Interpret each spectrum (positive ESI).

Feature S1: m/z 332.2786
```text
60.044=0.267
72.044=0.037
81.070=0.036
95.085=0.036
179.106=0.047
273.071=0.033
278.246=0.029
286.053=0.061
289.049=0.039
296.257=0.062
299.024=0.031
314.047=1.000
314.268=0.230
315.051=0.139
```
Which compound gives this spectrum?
Composition C18H38NO4+; not identified further. This scan alone may not settle the call. Much of the strong signal is not assigned to this ion. Observed at 292 s.

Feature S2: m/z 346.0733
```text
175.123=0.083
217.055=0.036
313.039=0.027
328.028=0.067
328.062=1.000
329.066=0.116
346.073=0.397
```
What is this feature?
Neutral losses: H2O to 328.062. Candidate ion formulas, none certain: C17H16NO5S+ (score 0.41, explains 61%). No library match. Observed at 290 s.

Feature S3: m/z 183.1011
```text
55.054=0.046 C4H7+
109.101=0.036 C8H13+
111.044=0.133 C6H7O2+
119.085=0.032 C9H11+
123.044=0.137 C7H7O2+
123.080=0.041 C8H11O+
125.059=0.070 C7H9O2+
133.101=0.046
139.075=0.074 C8H11O2+
141.054=0.061 C7H9O3+
151.111=0.030
165.090=0.140 C10H13O2+
167.070=0.047 C9H11O3+
183.101=1.000 C10H15O3+ (precursor)
```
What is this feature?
Ion C10H15O3+, likely [M+H]+ of C10H14O3; structure open. Estimated probability 0.87. Observed at 289 s.

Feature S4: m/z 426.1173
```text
85.065=0.113 C5H9O+
113.060=0.061 C6H9O2+
267.174=0.089
280.096=0.414 C17H14NO3+
282.075=0.190 C16H12NO4+
283.169=0.059
306.075=0.099 C18H12NO4+
324.086=1.000 C18H14NO5+
325.089=0.126
384.015=0.061
407.250=0.081
408.107=0.241 C22H18NO7+
409.272=0.064
426.118=0.180 C22H20NO8+ (precursor)
```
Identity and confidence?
Ion C22H20NO8+, likely [M+H]+ of C22H19NO8; structure open. Estimated probability 0.77. Observed at 293 s.

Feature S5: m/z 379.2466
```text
95.049=0.332 C6H7O+
109.101=0.321 C8H13+
121.101=0.277
123.044=0.475 C7H7O2+
155.070=0.282 C8H11O3+
187.148=0.241 C14H19+
189.163=0.479 C14H21+
311.200=0.202 C21H27O2+
343.045=1.000
343.226=0.574 C22H31O3+
344.041=0.245
361.056=0.364
361.237=0.327 C22H33O4+
379.252=0.333
```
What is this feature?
Ion C22H35O5+, likely [M+H]+ of C22H34O5; structure open. Class: Prenol lipids. Estimated probability 0.93. Observed at 292 s.

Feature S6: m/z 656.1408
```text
243.065=0.351 C14H11O4+
259.065=0.211 C7H15O10+
269.044=0.396 C15H9O5+
273.075=0.364 C15H13O5+
303.031=0.270 C15H11O5S+
305.069=0.211 C12H17O7S+
315.064=0.251 C20H11O4+
316.069=0.209 C9H18NO9S+
517.094=0.453 C28H21O8S+
545.089=0.270 C29H21O9S+
571.068=0.253 C30H19O10S+
589.078=0.305 C30H21O11S+
603.095=0.598 C31H23O11S+
621.103=1.000 C31H25O12S+
```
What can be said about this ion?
Ion formula probably C31H30NO13S+. Estimated probability 0.80. Observed at 290 s.

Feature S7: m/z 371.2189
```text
62.060=0.026
67.054=0.041 C5H7+
71.085=0.038 C5H11+
81.070=0.068 C6H9+
93.070=0.030 C7H9+
95.085=0.054 C7H11+
101.059=0.026 C5H9O2+
109.101=0.034 C8H13+
129.054=0.034 C6H9O3+
147.065=0.046 C6H11O4+
163.036=0.201 C7H8NaO3+
231.171=0.147 C14H24NaO+
275.200=0.028 C18H27O2+
371.218=1.000 C21H32NaO4+ (precursor)
```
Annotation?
Ion C21H32NaO4+, likely [M+Na]+ of C21H32O4; structure open. Estimated probability 0.88. Observed at 291 s.

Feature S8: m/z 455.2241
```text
81.070=0.024 C6H9+
95.085=0.018 C7H11+
127.039=0.023 C6H7O3+
165.054=0.023 C9H9O3+
209.044=0.027 C10H9O5+
211.094=0.023 C9H16NaO4+
235.059=0.026 C12H11O5+
247.059=0.022 C13H11O5+
257.189=0.036 C18H25O+
275.200=0.037 C18H27O2+
410.193=0.053
411.196=0.021
437.265=0.021
455.223=1.000 C21H36NaO9+ (precursor)
```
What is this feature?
Ion formula probably C21H36NaO9+. This ion alone may not settle the call. Estimated probability 0.82. Observed at 292 s.

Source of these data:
Organism: Alternaria
Instrument: Q Exactive
Method: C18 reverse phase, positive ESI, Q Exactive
Time: 3 weeks
Extract: ethyl acetate
Material: fungal culture extract
Dataset: Chemical and Genetic Fungal Diversity
